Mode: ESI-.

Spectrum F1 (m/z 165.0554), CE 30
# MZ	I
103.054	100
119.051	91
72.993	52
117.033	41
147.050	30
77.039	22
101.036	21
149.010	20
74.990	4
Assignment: The ion is C9H9O3-. A better scan would help confirm this. Observed at 1.7 min.

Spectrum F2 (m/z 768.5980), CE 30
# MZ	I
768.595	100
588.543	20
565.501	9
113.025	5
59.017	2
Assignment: Ion formula probably C44H82NO9-. A better scan would help confirm this. Observed at 1.7 min.

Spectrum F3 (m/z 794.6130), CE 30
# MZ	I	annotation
794.610	100	precursor
614.549	7
632.565	1	C40H74NO4-
792.111	1
161.049	1	C9H7NO2-•
89.028	1
792.079	1
339.278	1
753.558	1
331.275	1
Assignment: A weak lead: HexCer 40:3;O3, C46H85NO9, [M-H]-. A better scan would help confirm this. Confidence 0.69. Observed at 1.7 min.

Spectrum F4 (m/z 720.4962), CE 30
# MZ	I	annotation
720.500	100	precursor
301.217	36	C20H29O2-
436.282	6	C21H43NO6P-
418.276	2
257.221	1
257.237	1
Assignment: A weak lead: PE O-36:6, C41H72NO7P, [M-H]-. Confidence 0.51. Observed at 1.7 min.

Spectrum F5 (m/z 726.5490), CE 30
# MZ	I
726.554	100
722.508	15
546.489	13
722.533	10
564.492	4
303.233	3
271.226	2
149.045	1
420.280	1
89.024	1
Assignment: The ion is C41H76NO9-. Observed at 1.7 min.

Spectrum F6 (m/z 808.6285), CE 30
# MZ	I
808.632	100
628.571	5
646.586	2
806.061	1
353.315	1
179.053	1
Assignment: The ion is C47H86NO9-. A better scan would help confirm this. Observed at 1.7 min.

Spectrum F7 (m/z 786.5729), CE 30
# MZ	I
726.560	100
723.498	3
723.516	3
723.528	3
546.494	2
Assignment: Ion formula probably C43H80NO11-. A better scan would help confirm this. Observed at 1.7 min.

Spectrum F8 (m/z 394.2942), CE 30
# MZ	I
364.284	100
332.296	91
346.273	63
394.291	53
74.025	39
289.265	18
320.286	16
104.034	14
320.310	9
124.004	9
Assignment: Mass differences fit CH2O to 364.284. Low-mass fragments fit 74.025 C2H4NO2-. No confident formula. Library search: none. Observed at 1.8 min.

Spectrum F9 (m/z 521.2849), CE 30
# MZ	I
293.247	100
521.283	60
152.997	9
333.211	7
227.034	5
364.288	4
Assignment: Formula candidates: C28H42FN2O4S- 0.10. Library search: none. Observed at 1.8 min.

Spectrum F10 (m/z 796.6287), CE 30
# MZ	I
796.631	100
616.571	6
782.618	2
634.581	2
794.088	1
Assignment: Ion formula probably C46H86NO9-. A better scan would help confirm this. Observed at 1.8 min.

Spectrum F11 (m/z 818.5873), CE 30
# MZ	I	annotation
818.593	100	precursor
782.619	24	C45H84NO9-
796.626	5
784.545	4	C44H79ClNO8-
744.554	2	C42H79ClNO7-
780.612	2
816.012	1
61.988	1
796.655	1
744.522	1
Assignment: Probably HexCer 39:2;O3, C45H85NO9, as [M+Cl]-. This ion alone may not settle the call. Confidence 0.78. Observed at 1.8 min.

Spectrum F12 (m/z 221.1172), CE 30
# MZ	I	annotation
59.014	100	C2H3O2-
97.029	14	C5H5O2-
71.014	8	C3H3O2-
57.035	6	C3H5O-
161.044	6
83.014	5	C4H3O2-
69.035	4
113.025	3
43.019	3
44.998	2
Assignment: Ion C13H17O3-, likely [M-H]- of C13H18O3; structure open. Confidence 0.77. Observed at 1.8 min.

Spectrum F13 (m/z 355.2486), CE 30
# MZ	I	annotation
319.227	100	C20H31O3-
337.234	13
275.231	3
119.034	2
Assignment: Ion C20H35O5-, likely [M-H]- of C20H36O5; structure open. A better scan would help confirm this. Confidence 0.72. The spectrum may be mixed. Observed at 1.8 min.
Possible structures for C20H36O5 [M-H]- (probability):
- 13,14-dihydro Prostaglandin E1, CCCCCC(O)CCC1C(O)CC(=O)C1CCCCCCC(=O)O, p=0.11
- something else, p=0.89

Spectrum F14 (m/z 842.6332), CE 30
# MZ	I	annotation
782.618	100	C45H84NO9-
Assignment: Ion formula probably C47H88NO11-. A better scan would help confirm this. Confidence 0.81. Observed at 1.8 min.

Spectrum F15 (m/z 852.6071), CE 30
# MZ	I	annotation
778.574	100	C45H81NO7P-
852.600	6
792.601	3
782.634	3
782.611	2
Assignment: Ion formula probably C48H87NO9P-. A better scan would help confirm this. Confidence 0.82. Observed at 1.8 min.

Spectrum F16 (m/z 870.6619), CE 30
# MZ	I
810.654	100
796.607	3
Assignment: Ion formula probably C49H92NO11-. This ion alone may not settle the call. Observed at 1.8 min.

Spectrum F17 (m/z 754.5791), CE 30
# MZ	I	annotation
754.583	100	precursor
574.518	6	C37H68NO3-
720.503	6
592.543	3
304.234	2
592.512	1	C40H66NO2-
752.199	1
303.234	1	C20H31O2-
179.057	1	C6H11O6-
317.214	1	C20H29O3-
Assignment: Probably HexCer 37:2;O3, C43H81NO9, as [M-H]-. A better scan would help confirm this. Confidence 0.84. Observed at 1.8 min.

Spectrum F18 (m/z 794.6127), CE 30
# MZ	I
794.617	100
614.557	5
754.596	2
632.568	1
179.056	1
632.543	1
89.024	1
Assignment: Ion formula probably C46H84NO9-. Observed at 1.8 min.

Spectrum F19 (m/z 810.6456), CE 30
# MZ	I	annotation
810.651	100	precursor
630.586	5	C41H76NO3-
648.597	1
179.056	1	C6H11O6-
Assignment: Probably HexCer 41:2;O3, C47H89NO9, as [M-H]-. Confidence 0.85. Observed at 1.8 min.

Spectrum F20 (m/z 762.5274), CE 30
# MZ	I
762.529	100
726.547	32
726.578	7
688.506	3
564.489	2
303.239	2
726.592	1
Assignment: Ion formula probably C41H77ClNO9-. This ion alone may not settle the call. Observed at 1.8 min.

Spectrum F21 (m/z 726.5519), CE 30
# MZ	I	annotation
726.555	100	precursor
546.489	12	C35H64NO3-
722.516	5
303.233	2	C20H31O2-
564.500	2	C35H66NO4-
119.033	1
89.024	1	C3H5O3-
271.225	1
304.236	1
179.053	1
Assignment: Ion C41H76NO9-, likely [M-H]- of C41H77NO9; structure open. Class: Sphingolipids. Confidence 0.89. Observed at 1.8 min.

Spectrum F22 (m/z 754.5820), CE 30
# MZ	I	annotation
754.582	100	precursor
574.516	4
592.517	2	C33H70NO7-
726.562	1	C42H78O9-•
574.576	1
119.035	1	C4H7O4-
304.238	1
303.229	1
89.025	1	C3H5O3-
Assignment: Probably HexCer 37:2;O3, C43H81NO9, as [M-H]-. A better scan would help confirm this. Confidence 0.78. Observed at 1.8 min.

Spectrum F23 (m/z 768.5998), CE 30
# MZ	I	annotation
768.604	100	precursor
588.533	2
588.517	2	C41H66NO-
606.550	1
588.506	1
179.057	1	C6H11O6-
256.089	1	C19H12O-•
89.026	1
119.028	1
Assignment: Ion C44H82NO9-, likely [M-H]- of C44H83NO9; structure open. Class: Sphingolipids. Confidence 0.87. Observed at 1.8 min.

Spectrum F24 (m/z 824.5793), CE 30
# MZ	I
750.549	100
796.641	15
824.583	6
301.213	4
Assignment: The ion is C46H83NO9P-. Observed at 1.8 min.

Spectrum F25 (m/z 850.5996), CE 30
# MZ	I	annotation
776.562	100	C45H79NO7P-
850.610	16
830.608	4
812.658	4
Assignment: A weak lead: PC O-38:6, C46H82NO7P, [M+CH3COO]-. Confidence 0.53. Observed at 1.8 min.

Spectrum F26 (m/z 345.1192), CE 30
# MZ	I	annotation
165.055	100	C9H9O3-
147.047	50
173.093	7
75.009	4
Assignment: [M-H]- of C15H22O9; a weak lead is aucubin, OCC1=CC(O)C2C=COC(OC3OC(CO)C(O)C(O)C3O)C12 or something close to it. Confidence 0.61. The spectrum may be mixed. Observed at 1.8 min.
Possible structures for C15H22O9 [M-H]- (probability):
- aucubin, OCC1=CC(O)C2C=COC(OC3OC(CO)C(O)C(O)C3O)C12, p=0.45
- something else, p=0.55

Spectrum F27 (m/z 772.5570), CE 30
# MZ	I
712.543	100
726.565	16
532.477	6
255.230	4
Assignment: Ion formula probably C42H78NO11-. A better scan would help confirm this. Observed at 1.8 min.

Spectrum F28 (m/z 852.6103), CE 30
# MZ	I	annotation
778.578	100	C45H81NO7P-
852.611	9	precursor
793.535	2
301.221	2
708.520	2
Assignment: The ion is C48H87NO9P-. A better scan would help confirm this. Confidence 0.91. Observed at 1.8 min.

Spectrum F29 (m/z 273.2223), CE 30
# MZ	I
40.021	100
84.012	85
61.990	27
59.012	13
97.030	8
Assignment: Ion formula probably C19H29O-. This ion alone may not settle the call. Much of the strong signal is not assigned to this ion. The spectrum may be mixed. Observed at 1.8 min.

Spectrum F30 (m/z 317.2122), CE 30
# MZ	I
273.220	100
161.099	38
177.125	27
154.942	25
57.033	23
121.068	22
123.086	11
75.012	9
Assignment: The ion is C20H29O3-. May be an in-source fragment. Much of the strong signal is not assigned to this ion. Observed at 1.8 min.

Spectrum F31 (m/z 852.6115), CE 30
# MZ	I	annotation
778.577	100	C45H81NO7P-
852.612	7	precursor
818.600	2
790.563	2
Assignment: The ion is C48H87NO9P-. A better scan would help confirm this. Confidence 0.91. Observed at 1.8 min.

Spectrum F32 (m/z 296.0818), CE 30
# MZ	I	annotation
97.030	100	C5H5O2-
59.014	44	C2H3O2-
83.014	34	C4H3O2-
87.007	30
71.013	29
61.985	23
143.042	18
95.017	14	C2H7O2S-
81.033	13	C3H3N3-•
44.999	13
Assignment: The ion is C11H14N5O3S-. A better scan would help confirm this. Confidence 0.96. Observed at 1.8 min.

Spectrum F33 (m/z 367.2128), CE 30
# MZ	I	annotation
137.060	100	C8H9O2-
97.028	38
175.112	34	C12H15O-
155.071	30	C8H11O3-
59.014	29	C2H3O2-
95.052	28
137.098	26	C9H13O-
151.112	25	C10H15O-
81.034	25	C5H5O-
139.073	22
Assignment: Ion formula probably C20H31O6-. Confidence 0.81. Observed at 1.8 min.

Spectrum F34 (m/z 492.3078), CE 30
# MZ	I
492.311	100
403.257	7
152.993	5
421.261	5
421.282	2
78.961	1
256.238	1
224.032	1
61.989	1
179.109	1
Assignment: Ion formula probably C24H47NO7P-. A better scan would help confirm this. Observed at 1.9 min.

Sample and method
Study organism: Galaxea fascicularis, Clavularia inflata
Instrument: ABI Sciex 6600 TripleTOF
Study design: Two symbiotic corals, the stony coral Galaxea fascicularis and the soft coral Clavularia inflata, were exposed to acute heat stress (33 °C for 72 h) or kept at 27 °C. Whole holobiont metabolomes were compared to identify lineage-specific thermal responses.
Treatment: control (27 °C)
Method: HILIC, negative mode
Time: 72 h
Material: whole coral holobiont
Study: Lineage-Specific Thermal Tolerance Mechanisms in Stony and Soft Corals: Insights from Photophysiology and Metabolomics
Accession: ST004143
